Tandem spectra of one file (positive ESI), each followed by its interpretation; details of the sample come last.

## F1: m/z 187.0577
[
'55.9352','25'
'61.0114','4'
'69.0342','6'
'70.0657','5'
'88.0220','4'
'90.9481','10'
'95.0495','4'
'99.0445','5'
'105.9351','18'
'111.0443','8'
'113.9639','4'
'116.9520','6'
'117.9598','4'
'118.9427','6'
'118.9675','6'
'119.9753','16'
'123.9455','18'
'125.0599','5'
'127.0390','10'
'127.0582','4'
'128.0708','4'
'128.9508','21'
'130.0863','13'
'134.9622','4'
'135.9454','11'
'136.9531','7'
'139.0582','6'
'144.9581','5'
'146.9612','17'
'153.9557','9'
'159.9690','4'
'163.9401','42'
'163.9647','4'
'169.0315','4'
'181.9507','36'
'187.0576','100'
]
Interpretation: Reads as inorganic or metal-containing ion. Confidence 0.80. RT 54 s.

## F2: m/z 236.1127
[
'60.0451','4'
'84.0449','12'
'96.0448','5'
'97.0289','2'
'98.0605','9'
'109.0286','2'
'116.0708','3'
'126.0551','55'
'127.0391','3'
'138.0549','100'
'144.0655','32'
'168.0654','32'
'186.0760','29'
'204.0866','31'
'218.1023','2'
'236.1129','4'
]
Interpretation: Likely Methyl 2-acetamido-2-deoxy-glucopyranoside, COC1OC(CO)C(O)C(O)C1NC(C)=O or a close isomer (C9H17NO6, [M+H]+). Class: Organooxygen compounds. Confidence 0.78. RT 52 s.
Annotated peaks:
  236.1129: C9H18NO6+ (precursor)
  204.0866: C8H14NO5+
  186.0760: C8H12NO4+
  168.0654: C8H10NO3+
  144.0655: C6H10NO3+
  138.0549: C7H8NO2+
  126.0551: C6H8NO2+
  98.0605: C5H8NO+
  96.0448: C5H6NO+
  84.0449: C4H6NO+

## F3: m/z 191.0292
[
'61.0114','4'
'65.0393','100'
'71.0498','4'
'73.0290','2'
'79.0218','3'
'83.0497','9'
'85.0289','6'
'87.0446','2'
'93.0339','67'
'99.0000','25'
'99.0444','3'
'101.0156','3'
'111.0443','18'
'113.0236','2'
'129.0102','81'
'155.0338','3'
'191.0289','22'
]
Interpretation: No annotation. RT 57 s.

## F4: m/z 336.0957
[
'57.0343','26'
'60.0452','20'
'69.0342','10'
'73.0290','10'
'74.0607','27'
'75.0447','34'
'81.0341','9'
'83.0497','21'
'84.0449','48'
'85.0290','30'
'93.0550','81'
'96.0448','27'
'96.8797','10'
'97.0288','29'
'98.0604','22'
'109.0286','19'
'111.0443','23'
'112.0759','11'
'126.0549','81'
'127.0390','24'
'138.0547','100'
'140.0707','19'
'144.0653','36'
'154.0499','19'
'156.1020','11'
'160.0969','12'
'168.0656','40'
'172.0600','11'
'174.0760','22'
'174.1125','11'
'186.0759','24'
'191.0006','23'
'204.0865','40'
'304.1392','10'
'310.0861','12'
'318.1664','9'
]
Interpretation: Ion formula C9H22NO10S+; adduct and structure open. Class: Glycerolipids. This scan alone may not settle the call. Confidence 0.95. RT 49 s.
Annotated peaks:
  204.0865: C8H14NO5+
  191.0006: C6H7O5S+
  186.0759: C8H12NO4+
  174.1125: C8H16NO3+
  174.0760: C7H12NO4+
  172.0600: C7H10NO4+
  168.0656: C8H10NO3+
  160.0969: C7H14NO3+
  156.1020: C8H14NO2+
  154.0499: C7H8NO3+
  127.0390: C6H7O3+
  111.0443: C6H7O2+
  109.0286: C6H5O2+
  97.0288: C5H5O2+
  93.0550: C3H9O3+
  85.0290: C4H5O2+
  83.0497: C5H7O+
  81.0341: C5H5O+
  75.0447: C3H7O2+
  73.0290: C3H5O2+
  69.0342: C4H5O+
  57.0343: C3H5O+

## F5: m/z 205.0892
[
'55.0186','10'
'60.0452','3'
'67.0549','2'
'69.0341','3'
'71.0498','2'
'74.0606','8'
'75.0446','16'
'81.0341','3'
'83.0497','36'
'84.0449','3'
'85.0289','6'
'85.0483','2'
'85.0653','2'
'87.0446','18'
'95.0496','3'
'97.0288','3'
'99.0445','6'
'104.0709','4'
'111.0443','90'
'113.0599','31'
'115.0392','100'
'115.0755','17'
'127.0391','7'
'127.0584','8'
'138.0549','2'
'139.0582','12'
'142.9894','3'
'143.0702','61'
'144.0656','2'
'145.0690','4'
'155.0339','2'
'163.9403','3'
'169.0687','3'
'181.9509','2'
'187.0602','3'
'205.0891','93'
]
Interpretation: Tentative composition C9H17O3S+. Confidence 0.60. RT 56 s.
Chance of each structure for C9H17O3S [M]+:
  0.14 COC(=O)CCC(=O)CC[S+](C)C (in silico)
  0.86 not listed
Annotated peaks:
  205.0891: C9H17O3S+ (precursor)
  143.0702: C7H11O3+
  139.0582: C8H11S+
  127.0584: C7H11S+
  127.0391: C6H7O3+
  115.0755: C6H11O2+
  115.0392: C5H7O3+
  113.0599: C6H9O2+
  111.0443: C6H7O2+
  99.0445: C5H7O2+
  87.0446: C4H7O2+
  85.0289: C4H5O2+
  83.0497: C5H7O+
  75.0446: C3H7O2+
  55.0186: C3H3O+

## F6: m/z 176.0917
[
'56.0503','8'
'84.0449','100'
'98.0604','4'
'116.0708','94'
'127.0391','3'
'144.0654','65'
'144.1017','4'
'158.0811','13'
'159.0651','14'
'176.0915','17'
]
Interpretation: Tentatively dimethyl 2-aminopentanedioate, COC(=O)CCC(N)C(=O)OC (C7H13NO4, [M+H]+). Confidence 0.70. RT 54 s.
Chance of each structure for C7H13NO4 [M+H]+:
  0.70 dimethyl 2-aminopentanedioate, COC(=O)CCC(N)C(=O)OC
  0.30 not listed
Annotated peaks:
  176.0915: C7H14NO4+ (precursor)
  159.0651: C7H11O4+
  158.0811: C7H12NO3+
  144.0654: C6H10NO3+
  116.0708: C5H10NO2+
  84.0449: C4H6NO+
  56.0503: C3H6N+

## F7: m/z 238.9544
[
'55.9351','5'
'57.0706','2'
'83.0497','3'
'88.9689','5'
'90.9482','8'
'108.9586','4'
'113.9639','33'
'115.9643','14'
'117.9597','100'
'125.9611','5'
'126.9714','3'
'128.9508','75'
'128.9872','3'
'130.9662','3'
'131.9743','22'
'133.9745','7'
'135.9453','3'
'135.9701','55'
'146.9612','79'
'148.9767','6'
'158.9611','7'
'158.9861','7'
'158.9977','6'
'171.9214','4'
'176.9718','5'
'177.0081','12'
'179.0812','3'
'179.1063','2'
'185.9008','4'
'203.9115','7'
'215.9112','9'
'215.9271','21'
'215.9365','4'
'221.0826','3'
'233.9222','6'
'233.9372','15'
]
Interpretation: Reads as inorganic or metal-containing ion. Confidence 0.80. RT 48 s.

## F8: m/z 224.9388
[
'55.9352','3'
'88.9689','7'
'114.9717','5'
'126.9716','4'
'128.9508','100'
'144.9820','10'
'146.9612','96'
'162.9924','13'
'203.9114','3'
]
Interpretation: Reads as inorganic or metal-containing ion. Confidence 0.80. RT 48 s.

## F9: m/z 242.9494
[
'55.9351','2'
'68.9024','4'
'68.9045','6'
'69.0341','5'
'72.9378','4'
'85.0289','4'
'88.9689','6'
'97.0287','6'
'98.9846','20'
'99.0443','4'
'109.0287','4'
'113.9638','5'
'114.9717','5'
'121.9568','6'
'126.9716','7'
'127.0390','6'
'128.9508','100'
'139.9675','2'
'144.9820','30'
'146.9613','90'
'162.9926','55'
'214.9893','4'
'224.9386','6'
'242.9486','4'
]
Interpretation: Reads as inorganic or metal-containing ion. Confidence 0.80. RT 48 s.

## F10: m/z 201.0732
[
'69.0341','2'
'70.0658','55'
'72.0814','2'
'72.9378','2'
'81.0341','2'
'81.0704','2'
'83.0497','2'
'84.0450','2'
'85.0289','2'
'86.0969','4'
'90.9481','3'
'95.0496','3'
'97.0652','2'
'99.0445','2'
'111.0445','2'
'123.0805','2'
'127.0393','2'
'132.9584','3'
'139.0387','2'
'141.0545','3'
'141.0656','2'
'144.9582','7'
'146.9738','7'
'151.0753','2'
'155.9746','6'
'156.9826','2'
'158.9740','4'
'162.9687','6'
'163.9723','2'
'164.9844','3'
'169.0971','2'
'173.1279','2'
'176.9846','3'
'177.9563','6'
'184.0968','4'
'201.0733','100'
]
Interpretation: No confident match or formula. RT 56 s.

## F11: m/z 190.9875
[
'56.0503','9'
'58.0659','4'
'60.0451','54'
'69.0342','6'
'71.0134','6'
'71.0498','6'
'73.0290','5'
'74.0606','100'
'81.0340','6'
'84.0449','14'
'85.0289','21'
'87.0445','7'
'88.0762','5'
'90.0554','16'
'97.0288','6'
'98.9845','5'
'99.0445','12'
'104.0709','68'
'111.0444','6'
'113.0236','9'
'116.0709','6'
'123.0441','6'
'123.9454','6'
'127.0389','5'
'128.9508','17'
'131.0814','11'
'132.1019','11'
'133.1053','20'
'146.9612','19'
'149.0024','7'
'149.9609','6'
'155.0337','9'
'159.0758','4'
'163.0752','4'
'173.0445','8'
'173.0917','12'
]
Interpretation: Reads as inorganic or metal-containing ion. This scan alone may not settle the call. Confidence 0.78. RT 50 s.

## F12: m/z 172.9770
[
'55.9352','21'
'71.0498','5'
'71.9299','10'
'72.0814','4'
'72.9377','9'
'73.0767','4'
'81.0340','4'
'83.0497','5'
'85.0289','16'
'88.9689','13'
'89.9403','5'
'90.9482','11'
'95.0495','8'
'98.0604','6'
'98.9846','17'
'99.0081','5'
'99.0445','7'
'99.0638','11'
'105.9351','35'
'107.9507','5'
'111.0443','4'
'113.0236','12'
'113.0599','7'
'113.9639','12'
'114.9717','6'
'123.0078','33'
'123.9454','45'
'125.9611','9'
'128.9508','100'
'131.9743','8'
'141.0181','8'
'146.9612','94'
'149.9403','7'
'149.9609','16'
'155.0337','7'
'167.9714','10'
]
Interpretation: Reads as inorganic or metal-containing ion. Confidence 0.80. RT 50 s.

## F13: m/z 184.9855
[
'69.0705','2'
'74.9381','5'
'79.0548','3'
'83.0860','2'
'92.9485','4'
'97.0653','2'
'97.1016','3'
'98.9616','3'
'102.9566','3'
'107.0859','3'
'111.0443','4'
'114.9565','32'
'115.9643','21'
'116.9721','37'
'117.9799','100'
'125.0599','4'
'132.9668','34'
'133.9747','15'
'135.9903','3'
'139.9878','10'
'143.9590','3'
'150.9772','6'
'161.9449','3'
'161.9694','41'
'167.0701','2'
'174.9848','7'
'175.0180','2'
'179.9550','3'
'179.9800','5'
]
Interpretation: Reads as inorganic or metal-containing ion. Confidence 0.80. RT 49 s.

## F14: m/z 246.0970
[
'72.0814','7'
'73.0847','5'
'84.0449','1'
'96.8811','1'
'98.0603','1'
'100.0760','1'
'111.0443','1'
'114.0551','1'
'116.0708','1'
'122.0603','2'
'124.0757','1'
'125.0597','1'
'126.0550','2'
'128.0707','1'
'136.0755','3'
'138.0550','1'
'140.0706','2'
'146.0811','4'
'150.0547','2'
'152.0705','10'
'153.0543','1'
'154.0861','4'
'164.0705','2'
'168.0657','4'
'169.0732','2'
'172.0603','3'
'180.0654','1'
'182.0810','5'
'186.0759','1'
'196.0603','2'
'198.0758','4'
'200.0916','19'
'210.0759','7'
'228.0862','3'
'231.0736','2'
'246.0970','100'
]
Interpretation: Tentatively Mycosporine glycine, COC1=C(NCC(=O)O)CC(O)(CO)CC1=O (C10H15NO6, [M+H]+). Class: Carboxylic acids and derivatives. Confidence 0.52. RT 51 s.
Chance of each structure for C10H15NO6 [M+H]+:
  0.52 Mycosporine glycine, COC1=C(NCC(=O)O)CC(O)(CO)CC1=O
  0.48 not listed
Annotated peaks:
  246.0970: C10H16NO6+ (precursor)
  231.0736: C9H13NO6+•
  228.0862: C10H14NO5+
  210.0759: C10H12NO4+
  200.0916: C9H14NO4+
  198.0758: C9H12NO4+
  196.0603: C9H10NO4+
  186.0759: C8H12NO4+
  182.0810: C9H12NO3+
  180.0654: C9H10NO3+
  172.0603: C7H10NO4+
  168.0657: C8H10NO3+
  164.0705: C9H10NO2+
  154.0861: C8H12NO2+
  152.0705: C8H10NO2+
  150.0547: C8H8NO2+
  146.0811: C6H12NO3+
  140.0706: C7H10NO2+
  138.0550: C7H8NO2+
  136.0755: C8H10NO+
  128.0707: C6H10NO2+
  126.0550: C6H8NO2+
  125.0597: C7H9O2+
  124.0757: C7H10NO+
  122.0603: C7H8NO+
  114.0551: C5H8NO2+
  111.0443: C6H7O2+
  100.0760: C5H10NO+
  84.0449: C4H6NO+
  72.0814: C4H10N+

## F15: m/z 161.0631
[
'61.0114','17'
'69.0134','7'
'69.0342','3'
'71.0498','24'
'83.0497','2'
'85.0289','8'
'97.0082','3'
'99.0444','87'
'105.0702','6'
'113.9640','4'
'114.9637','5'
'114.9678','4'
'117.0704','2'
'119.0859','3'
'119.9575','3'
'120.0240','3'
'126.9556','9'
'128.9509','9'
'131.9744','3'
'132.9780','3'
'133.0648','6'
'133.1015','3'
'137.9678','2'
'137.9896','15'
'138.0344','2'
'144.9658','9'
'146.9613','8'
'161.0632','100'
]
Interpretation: Tentative composition C7H13O2S+. This scan alone may not settle the call. Confidence 0.83. RT 48 s.
Chance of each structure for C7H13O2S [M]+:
  0.07 [(E)-4-methoxy-4-oxobut-2-enyl]-dimethylsulfanium, COC(=O)C=CC[S+](C)C
  0.04 C=C(C[S+](C)C)C(=O)OC (in silico)
  0.03 CC(=O)C(=O)CC[S+](C)C (in silico)
  0.86 not listed
Annotated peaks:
  161.0632: C7H13O2S+ (precursor)
  99.0444: C5H7O2+
  85.0289: C4H5O2+
  71.0498: C4H7O+
  61.0114: C2H5S+

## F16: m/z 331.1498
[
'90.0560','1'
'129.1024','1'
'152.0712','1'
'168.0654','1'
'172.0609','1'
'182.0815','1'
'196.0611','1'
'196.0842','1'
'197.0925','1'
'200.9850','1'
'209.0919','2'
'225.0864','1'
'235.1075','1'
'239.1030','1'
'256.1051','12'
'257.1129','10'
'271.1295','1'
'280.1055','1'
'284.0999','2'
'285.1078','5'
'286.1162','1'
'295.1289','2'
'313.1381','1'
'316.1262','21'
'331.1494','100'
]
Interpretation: C14H23N2O7+; most likely C14H22N2O7 as [M+H]+. No structure assigned. Class: Carboxylic acids and derivatives. Confidence 1.00. RT 58 s.
Annotated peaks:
  331.1494: C14H23N2O7+ (precursor)
  295.1289: C14H19N2O5+
  285.1078: C12H17N2O6+
  257.1129: C11H17N2O5+
  256.1051: C11H16N2O5+•
  209.0919: C10H13N2O3+
  168.0654: C8H10NO3+

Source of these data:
Source given for the study: environmental samples
Method: laboratory 9
Extract: PPL solid-phase extraction
Material: algae extract 15% in marine DOM
Dataset: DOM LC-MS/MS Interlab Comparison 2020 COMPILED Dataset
